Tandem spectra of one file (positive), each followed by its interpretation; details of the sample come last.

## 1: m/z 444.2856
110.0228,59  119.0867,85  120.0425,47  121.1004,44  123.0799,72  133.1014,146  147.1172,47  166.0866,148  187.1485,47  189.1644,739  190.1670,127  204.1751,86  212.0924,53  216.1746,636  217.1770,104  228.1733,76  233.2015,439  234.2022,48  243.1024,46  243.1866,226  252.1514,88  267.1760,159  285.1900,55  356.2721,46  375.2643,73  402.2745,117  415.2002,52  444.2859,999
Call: Mass differences fit C2H2O to 402.2745. By mass alone: 166.0866 C9H12NO2+, 147.1172 C11H15+, 133.1014 C10H13+. RT 4.4 min.

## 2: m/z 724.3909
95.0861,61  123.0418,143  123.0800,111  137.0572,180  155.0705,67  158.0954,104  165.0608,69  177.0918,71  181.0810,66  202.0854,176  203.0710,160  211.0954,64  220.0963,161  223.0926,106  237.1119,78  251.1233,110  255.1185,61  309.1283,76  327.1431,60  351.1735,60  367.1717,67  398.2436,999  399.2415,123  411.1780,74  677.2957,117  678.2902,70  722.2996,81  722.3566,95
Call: By mass alone: 155.0705 C8H11O3+, 95.0861 C7H11+. RT 4.5 min.

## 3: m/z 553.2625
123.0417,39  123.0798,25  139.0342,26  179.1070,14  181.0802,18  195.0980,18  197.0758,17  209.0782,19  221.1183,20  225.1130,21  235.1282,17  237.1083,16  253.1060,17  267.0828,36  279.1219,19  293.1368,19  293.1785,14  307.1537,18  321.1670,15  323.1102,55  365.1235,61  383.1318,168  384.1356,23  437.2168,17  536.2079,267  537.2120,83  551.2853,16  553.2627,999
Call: Tentative composition C26H42NaO11+. RT 4.5 min.

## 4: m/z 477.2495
97.0647,155[C6H9O+]  119.0846,294[C9H11+]  123.0792,196  127.0756,167[C7H11O2+]  135.0823,164  151.1113,608[C10H15O+]  159.1162,175[C12H15+]  170.1072,161  171.1175,407[C13H15+]  172.1190,180  173.1328,154[C13H17+]  185.1304,174  197.1323,344[C15H17+]  271.1342,771  273.1484,218[C17H21O3+]  299.1678,222  313.1831,389  315.1587,966[C19H23O4+]  315.1946,999[C20H27O3+]  316.1971,268  329.2096,435  339.1934,185  357.2059,600[C22H29O4+]  358.2085,217  417.2310,410  446.2541,160  474.2963,185  475.3028,171
Call: Tentative composition C26H37O8+. Confidence 0.53. RT 4.5 min.

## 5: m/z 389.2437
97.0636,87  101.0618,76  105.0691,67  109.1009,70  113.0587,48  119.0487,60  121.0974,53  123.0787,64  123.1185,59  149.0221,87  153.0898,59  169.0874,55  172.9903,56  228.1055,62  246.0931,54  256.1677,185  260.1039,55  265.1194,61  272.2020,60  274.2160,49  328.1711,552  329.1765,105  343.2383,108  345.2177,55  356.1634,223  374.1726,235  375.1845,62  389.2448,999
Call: Mass differences fit CH2O2 to 343.2383. By mass alone: 121.0974 C4H13N2O2+, 109.1009 C8H13+. RT 4.6 min.

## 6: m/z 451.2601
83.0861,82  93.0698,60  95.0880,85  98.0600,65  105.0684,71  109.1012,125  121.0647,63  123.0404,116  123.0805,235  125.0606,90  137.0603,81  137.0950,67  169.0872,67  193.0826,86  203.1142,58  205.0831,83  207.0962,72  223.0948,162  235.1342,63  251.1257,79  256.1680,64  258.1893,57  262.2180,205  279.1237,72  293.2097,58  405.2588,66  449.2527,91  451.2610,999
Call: By mass alone: 121.0647 C8H9O+, 109.1012 C8H13+, 98.0600 C5H8NO+, 93.0698 C7H9+, 83.0861 C6H11+. RT 4.9 min.

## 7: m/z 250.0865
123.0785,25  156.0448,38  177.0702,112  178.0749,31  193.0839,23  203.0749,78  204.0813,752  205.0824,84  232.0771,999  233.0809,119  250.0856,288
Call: Tentative composition C16H12NO2+. The call may need more than this one scan. RT 5.0 min.

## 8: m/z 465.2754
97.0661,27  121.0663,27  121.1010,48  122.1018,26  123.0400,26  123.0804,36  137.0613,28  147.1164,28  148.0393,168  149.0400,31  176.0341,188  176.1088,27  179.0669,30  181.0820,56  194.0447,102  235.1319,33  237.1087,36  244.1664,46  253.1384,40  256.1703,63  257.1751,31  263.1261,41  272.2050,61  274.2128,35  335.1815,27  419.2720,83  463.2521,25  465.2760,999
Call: By mass alone: 147.1164 C11H15+, 121.1010 C9H13+. RT 5.1 min.

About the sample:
Organism or sample type: Lophiostoma corticola
MS platform: impact HD
Preparation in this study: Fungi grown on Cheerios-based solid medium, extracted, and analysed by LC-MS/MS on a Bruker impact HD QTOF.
Material: fungal culture extract
Medium: Cheerios-based medium
Title: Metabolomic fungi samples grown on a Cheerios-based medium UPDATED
